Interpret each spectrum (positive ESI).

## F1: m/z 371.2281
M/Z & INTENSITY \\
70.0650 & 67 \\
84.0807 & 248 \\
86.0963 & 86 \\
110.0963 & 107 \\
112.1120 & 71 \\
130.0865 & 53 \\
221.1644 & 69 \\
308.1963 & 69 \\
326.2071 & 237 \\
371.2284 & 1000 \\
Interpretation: Peaks explained: 326.2071 C16H28N3O4+, 110.0963 C7H12N+, 84.0807 C5H10N+. Tentative composition C17H31N4O5+. Estimated probability 0.54. Retention time: 1.1 min.

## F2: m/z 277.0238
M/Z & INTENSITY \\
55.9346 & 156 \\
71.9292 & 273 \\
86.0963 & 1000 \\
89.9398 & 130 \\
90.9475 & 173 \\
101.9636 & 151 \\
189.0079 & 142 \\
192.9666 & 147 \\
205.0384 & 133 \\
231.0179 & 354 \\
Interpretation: Likely iron adduct ion: FeC8H15NO6+. Estimated probability 0.86. Retention time: 1.1 min.

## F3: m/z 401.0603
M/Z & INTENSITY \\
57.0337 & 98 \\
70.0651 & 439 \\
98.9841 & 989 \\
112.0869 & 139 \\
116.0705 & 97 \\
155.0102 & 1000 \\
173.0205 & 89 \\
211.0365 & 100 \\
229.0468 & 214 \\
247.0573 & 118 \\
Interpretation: Candidate ion formulas, none certain: C12H14N6O8P+ 0.09. Small ions: 116.0705 C5H10NO2+, 112.0869 C5H10N3+, 70.0651 C4H8N+, 57.0337 C3H5O+. Commonly read as 70.0651 (proline immonium), though other structures fit. Retention time: 1.2 min.

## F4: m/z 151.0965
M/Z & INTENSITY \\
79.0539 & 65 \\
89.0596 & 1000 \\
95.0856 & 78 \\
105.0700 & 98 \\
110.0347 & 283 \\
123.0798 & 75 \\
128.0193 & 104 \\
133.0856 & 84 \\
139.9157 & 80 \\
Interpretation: Fragments: 133.0856 C6H13O3+, 89.0596 C4H9O2+. Likely Triethylene glycol, OCCOCCOCCO (C6H14O4, [M+H]+). Estimated probability 0.77. Retention time: 1.3 min.
Possible structures for C6H14O4 [M+H]+ (probability): Triethylene glycol, OCCOCCOCCO, p=77% | none of these, p=23%

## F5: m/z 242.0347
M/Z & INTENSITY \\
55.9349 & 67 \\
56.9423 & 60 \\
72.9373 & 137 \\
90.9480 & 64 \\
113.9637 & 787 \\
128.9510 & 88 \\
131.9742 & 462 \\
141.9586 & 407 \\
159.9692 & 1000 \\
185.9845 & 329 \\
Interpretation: Reads as inorganic or metal-containing ion. Estimated probability 0.80. Retention time: 1.5 min.

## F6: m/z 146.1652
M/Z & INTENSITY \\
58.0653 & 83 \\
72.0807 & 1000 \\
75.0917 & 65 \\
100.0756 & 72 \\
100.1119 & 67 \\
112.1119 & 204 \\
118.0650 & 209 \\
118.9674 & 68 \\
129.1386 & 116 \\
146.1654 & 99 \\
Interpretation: Assigned ions: 129.1386 C7H17N2+, 72.0807 C4H10N+, 58.0653 C3H8N+. [M+H]+ of C7H19N3; best candidate, uncertain: spermidine, NCCCCNCCCN. Estimated probability 0.63. Retention time: 1.6 min.
Possible structures for C7H19N3 [M+H]+ (probability): spermidine, NCCCCNCCCN, p=63% | none of these, p=37%

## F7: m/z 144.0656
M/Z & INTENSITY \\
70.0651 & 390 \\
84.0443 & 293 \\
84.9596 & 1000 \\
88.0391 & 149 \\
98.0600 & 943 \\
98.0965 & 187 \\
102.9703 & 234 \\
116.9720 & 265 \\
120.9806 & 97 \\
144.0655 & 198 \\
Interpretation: Fragments: 98.0600 C5H8NO+, 84.0443 C4H6NO+, 70.0651 C4H8N+. The ion is C6H10NO3+. Possibly formed in the source. Estimated probability 0.99. Retention time: 1.9 min.

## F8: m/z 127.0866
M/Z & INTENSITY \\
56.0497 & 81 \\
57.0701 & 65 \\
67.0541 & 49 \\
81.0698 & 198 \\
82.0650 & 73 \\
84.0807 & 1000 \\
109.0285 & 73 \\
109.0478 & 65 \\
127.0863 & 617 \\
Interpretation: Ion C6H11N2O+, likely [M+H]+ of C6H10N2O; structure open. Estimated probability 0.82. Retention time: 2.3 min.
Possible structures for C6H10N2O [M+H]+ (probability): C=CC1NC(=O)NC1C (in silico), p=11% | 5,6-dimethyl-3,4-dihydro-1H-pyrimidin-2-one, CC1=C(C)NC(=O)NC1, p=7% | 4-ethyl-5,6-dihydro-1H-pyrimidin-2-one, CCC1=NC(=O)NCC1, p=5% | 3,3a,4,5,6,6a-hexahydro-1H-cyclopenta[d]imidazol-2-one, O=C1NC2CCCC2N1, p=5% | none of these, p=72%

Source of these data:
Sample origin: Mus musculus
Instrument: Q Exactive
Study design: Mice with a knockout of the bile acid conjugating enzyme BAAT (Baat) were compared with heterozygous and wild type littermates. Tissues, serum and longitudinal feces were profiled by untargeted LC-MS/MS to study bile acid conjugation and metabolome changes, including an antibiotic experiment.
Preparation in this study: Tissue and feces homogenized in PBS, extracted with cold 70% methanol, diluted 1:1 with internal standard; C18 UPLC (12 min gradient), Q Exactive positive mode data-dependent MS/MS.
Sample metadata: genotype: Baat knockout; material: jejunum; extract: 70% methanol
Data set: BAAT knockout mouse metabolome
Keywords: Mouse, bile acid, BAAT
